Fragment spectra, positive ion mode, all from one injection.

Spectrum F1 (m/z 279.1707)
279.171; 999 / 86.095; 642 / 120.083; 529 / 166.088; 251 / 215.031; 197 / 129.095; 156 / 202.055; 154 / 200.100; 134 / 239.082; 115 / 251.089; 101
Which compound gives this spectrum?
Likely formula C15H22N2O3 ([M+H]+, ion C15H23N2O3+). tR 2.5 min.

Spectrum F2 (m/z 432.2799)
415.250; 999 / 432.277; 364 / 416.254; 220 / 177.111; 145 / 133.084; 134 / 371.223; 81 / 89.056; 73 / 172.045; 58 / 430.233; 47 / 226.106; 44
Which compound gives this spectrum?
Best ion formula, uncertain: C18H42NO10+. This ion alone may not settle the call. tR 2.5 min.
Annotated peaks: 172.045 C3H10NO7+; 177.111 C8H17O4+; 226.106 C11H16NO4+; 415.250 C18H39O10+; 432.277 C18H42NO10+ (precursor)

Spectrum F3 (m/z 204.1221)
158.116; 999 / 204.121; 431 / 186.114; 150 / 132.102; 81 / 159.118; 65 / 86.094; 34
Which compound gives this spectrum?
Composition C9H18NO4+; not identified further. Class: Carboxylic acids and derivatives. A better scan would help confirm this. tR 2.6 min.
Annotated peaks: 132.102 C6H14NO2+; 158.116 C8H16NO2+; 204.121 C9H18NO4+ (precursor)

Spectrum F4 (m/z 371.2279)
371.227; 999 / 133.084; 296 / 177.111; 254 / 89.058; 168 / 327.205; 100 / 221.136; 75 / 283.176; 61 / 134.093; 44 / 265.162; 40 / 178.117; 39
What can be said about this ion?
Composition C16H35O9+; not identified further. A better scan would help confirm this. tR 2.4 min.

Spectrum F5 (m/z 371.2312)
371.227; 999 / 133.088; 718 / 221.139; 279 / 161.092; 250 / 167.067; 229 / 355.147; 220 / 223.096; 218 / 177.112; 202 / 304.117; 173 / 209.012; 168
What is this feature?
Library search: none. No confident formula. By mass alone: 161.092 C6H13N2O3+. tR 2.3 min.

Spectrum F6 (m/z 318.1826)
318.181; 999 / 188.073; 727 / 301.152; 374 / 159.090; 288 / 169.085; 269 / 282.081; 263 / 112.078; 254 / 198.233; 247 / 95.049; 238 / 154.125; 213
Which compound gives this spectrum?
Best ion formula, uncertain: C17H24N3O3+. A better scan would help confirm this. tR 2.7 min.

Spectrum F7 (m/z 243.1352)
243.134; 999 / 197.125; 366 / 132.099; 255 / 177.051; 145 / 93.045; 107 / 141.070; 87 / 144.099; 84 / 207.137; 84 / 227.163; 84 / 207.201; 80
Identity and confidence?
Best ion formula, uncertain: C11H19N2O4+. tR 2.4 min.

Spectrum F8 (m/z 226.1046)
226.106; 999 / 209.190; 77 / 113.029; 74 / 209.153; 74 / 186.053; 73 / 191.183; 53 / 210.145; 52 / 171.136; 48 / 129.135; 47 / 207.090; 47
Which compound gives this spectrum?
Composition C9H17NNaO4+; not identified further. This ion alone may not settle the call. tR 2.6 min.

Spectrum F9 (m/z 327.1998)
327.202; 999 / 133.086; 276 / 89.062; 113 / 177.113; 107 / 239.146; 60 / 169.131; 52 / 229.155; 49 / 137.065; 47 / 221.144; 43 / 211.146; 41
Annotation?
[M+H]+ of C14H30O8; best candidate, uncertain: heptaethylene glycol, OCCOCCOCCOCCOCCOCCOCCO. tR 2.3 min.

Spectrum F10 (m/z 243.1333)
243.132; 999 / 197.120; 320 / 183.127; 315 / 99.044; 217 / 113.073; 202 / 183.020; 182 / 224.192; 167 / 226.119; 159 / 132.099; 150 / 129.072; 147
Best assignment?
Composition C11H19N2O4+; not identified further. A better scan would help confirm this. tR 2.3 min.

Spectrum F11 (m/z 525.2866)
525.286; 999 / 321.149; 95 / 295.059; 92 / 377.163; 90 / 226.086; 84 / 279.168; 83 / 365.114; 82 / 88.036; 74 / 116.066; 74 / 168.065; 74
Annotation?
Composition C22H46NaO12+; not identified further. This ion alone may not settle the call. tR 2.5 min.

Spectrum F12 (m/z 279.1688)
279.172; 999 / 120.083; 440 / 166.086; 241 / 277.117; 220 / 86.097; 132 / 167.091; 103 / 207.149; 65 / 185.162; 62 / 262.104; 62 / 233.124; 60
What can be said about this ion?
Likely formula C15H22N2O3 ([M+H]+, ion C15H23N2O3+). tR 2.6 min.

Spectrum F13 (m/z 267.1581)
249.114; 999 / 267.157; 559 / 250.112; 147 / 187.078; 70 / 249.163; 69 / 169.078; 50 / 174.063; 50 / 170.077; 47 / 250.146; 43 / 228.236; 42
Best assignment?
Best ion formula, uncertain: C15H23O4+. A better scan would help confirm this. Much of the strong signal is not assigned to this ion. tR 2.7 min.

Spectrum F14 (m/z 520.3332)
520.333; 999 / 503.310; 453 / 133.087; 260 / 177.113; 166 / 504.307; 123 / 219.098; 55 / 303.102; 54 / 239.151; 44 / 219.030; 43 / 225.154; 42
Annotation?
Likely undecaethylene glycol, OCCOCCOCCOCCOCCOCCOCCOCCOCCOCCOCCO (C22H46O12, [M+NH4]+). A better scan would help confirm this. tR 2.7 min.
Chance of each structure for C22H46O12 [M+NH4]+: undecaethylene glycol, OCCOCCOCCOCCOCCOCCOCCOCCOCCOCCOCCO (86%); something else (14%)
Annotated peaks: 133.087 C6H13O3+; 177.113 C8H17O4+; 503.310 C22H47O12+; 520.333 C22H50NO12+ (precursor)

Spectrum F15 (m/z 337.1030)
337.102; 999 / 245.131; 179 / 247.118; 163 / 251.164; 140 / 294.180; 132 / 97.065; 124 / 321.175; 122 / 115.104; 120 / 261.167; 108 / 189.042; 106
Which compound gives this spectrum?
Composition C18H18NaO5+; not identified further. This ion alone may not settle the call. tR 2.4 min.

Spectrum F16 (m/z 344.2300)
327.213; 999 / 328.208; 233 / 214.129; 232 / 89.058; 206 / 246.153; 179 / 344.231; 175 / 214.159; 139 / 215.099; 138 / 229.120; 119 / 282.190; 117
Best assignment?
Best ion formula, uncertain: C14H34NO8+. A better scan would help confirm this. Much of the strong signal is not assigned to this ion. tR 2.3 min.

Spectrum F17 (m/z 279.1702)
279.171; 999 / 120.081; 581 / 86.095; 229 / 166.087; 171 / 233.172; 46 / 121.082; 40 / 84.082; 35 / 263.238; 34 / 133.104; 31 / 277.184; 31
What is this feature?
Likely formula C15H22N2O3 ([M+H]+, ion C15H23N2O3+). Class: Carboxylic acids and derivatives. A better scan would help confirm this. tR 2.6 min.
Chance of each structure for C15H22N2O3 [M+H]+: Phenylalanylisoleucine, CCC(C)C(NC(=O)C(N)Cc1ccccc1)C(=O)O (13%); H-Phe-Leu-OH, CC(C)CC(NC(=O)C(N)Cc1ccccc1)C(=O)O (9%); something else (78%)
Annotated peaks: 84.082 C5H10N+; 86.095 C5H12N+; 120.081 C8H10N+; 166.087 C9H12NO2+; 279.171 C15H23N2O3+ (precursor)

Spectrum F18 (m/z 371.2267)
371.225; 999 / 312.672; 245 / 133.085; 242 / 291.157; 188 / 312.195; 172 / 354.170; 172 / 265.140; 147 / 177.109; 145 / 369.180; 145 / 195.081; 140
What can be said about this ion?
Composition C16H35O9+; not identified further. A better scan would help confirm this. Much of the strong signal is not assigned to this ion. tR 2.4 min.

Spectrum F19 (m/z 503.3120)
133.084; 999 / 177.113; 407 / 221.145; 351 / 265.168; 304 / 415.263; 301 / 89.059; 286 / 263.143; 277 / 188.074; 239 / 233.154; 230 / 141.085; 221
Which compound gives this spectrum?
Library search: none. No confident formula. By mass alone: 89.059 C4H9O2+. tR 2.7 min.

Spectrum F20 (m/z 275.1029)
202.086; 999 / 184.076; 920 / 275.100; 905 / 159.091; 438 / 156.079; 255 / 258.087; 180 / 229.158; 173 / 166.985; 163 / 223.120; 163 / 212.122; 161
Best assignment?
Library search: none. Tentative formulas, best first: C14H15N2O4+ (39% of fragment height). By mass alone: 159.091 C10H11N2+. tR 2.3 min.

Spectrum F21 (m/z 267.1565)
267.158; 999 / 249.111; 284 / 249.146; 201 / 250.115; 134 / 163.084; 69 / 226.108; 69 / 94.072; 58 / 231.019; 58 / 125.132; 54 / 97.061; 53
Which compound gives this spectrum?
Best ion formula, uncertain: C15H23O4+. A better scan would help confirm this. tR 2.6 min.

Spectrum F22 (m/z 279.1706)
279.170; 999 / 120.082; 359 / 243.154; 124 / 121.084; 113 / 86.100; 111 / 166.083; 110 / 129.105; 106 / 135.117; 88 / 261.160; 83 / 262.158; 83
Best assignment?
Likely formula C15H22N2O3 ([M+H]+, ion C15H23N2O3+). tR 2.4 min.

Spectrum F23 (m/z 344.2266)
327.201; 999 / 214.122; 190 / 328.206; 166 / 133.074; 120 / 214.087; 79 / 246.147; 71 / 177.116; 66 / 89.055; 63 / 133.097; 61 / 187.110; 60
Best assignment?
[M+NH4]+ of C14H30O8; best candidate, uncertain: heptaethylene glycol, OCCOCCOCCOCCOCCOCCOCCO. A better scan would help confirm this. tR 2.3 min.
Chance of each structure for C14H30O8 [M+NH4]+: heptaethylene glycol, OCCOCCOCCOCCOCCOCCOCCO (56%); something else (44%)
Annotated peaks: 327.201 C14H31O8+

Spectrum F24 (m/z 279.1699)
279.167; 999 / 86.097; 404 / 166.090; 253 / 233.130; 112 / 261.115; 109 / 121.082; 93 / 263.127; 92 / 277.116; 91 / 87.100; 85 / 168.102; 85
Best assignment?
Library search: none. No confident formula. Precursor loses C2H6O to 233.130. By mass alone: 86.097 C5H12N+. tR 2.5 min.

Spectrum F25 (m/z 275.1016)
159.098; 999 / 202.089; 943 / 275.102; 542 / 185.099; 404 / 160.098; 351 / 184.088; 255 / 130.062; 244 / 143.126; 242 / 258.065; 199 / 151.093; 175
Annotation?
Best ion formula, uncertain: C14H15N2O4+. A better scan would help confirm this. Much of the strong signal is not assigned to this ion. tR 2.3 min.

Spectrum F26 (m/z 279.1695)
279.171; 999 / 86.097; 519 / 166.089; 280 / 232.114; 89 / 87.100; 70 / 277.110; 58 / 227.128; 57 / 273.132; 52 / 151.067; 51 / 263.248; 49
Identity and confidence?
Likely formula C15H22N2O3 ([M+H]+, ion C15H23N2O3+). tR 2.5 min.

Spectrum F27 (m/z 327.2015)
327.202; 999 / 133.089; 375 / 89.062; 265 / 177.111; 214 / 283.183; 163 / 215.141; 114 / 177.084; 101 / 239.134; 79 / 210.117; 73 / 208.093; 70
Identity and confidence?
Composition C14H31O8+; not identified further. tR 2.3 min.

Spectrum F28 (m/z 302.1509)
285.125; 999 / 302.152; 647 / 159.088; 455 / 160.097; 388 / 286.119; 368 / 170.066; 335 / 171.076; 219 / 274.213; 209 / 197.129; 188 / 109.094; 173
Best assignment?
Likely formula C16H19N3O3 ([M+H]+, ion C16H20N3O3+). A better scan would help confirm this. tR 2.5 min.
Chance of each structure for C16H19N3O3 [M+H]+: trp-pro, NC(Cc1c[nH]c2ccccc12)C(=O)N1CCCC1C(=O)O (15%); something else (85%)
Annotated peaks: 160.097 C7H14NO3+; 171.076 C7H11N2O3+; 197.129 C10H17N2O2+; 285.125 C16H17N2O3+; 286.119 C15H16N3O3+; 302.152 C16H20N3O3+ (precursor)

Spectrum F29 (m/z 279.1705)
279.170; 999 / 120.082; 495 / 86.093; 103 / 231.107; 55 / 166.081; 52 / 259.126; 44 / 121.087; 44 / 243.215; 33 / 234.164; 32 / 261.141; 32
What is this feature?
Likely formula C15H22N2O3 ([M+H]+, ion C15H23N2O3+). Class: Carboxylic acids and derivatives. A better scan would help confirm this. tR 2.6 min.
Chance of each structure for C15H22N2O3 [M+H]+: H-Leu-Phe-OH, CC(C)CC(N)C(=O)NC(Cc1ccccc1)C(=O)O (4%); 2-(2-aminohexanoylamino)-3-phenylpropanoic acid, CCCCC(N)C(=O)NC(Cc1ccccc1)C(=O)O (3%); 2-(6-aminohexanoylamino)-3-phenylpropanoic acid, NCCCCCC(=O)NC(Cc1ccccc1)C(=O)O (in silico) (3%); something else (90%)
Annotated peaks: 120.082 C8H10N+; 279.170 C15H23N2O3+ (precursor)

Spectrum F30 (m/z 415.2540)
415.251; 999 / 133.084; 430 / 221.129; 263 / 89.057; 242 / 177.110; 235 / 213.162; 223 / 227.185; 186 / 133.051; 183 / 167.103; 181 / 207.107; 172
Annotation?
Composition C18H39O10+; not identified further. A better scan would help confirm this. Much of the strong signal is not assigned to this ion. tR 2.4 min.

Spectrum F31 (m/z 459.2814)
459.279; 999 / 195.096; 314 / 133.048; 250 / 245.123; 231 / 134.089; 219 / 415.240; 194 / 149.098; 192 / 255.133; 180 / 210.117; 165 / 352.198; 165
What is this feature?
Composition C20H43O11+; not identified further. A better scan would help confirm this. Much of the strong signal is not assigned to this ion. tR 2.6 min.

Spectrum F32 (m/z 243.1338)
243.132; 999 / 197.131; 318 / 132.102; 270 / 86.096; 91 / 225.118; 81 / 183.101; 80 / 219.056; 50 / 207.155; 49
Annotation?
Composition C11H19N2O4+; not identified further. A better scan would help confirm this. tR 2.3 min.

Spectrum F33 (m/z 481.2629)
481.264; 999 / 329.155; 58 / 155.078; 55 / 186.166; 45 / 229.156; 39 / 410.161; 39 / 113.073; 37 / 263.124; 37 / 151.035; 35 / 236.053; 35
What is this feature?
Best ion formula, uncertain: C20H42NaO11+. This ion alone may not settle the call. tR 2.5 min.

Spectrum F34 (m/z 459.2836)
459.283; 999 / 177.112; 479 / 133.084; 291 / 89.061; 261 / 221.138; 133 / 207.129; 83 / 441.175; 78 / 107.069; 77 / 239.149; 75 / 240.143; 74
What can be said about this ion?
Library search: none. No confident formula. By mass alone: 107.069 C4H11O3+, 89.061 C4H9O2+. tR 2.6 min.

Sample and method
Organism or sample type: Homo sapiens
Instrument: maXis
Preparation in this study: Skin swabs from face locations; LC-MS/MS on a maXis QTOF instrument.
Sample metadata: treatment: Colgate facial cleanser; time: day 14, 4 hours after use; material: facial skin swab
Title: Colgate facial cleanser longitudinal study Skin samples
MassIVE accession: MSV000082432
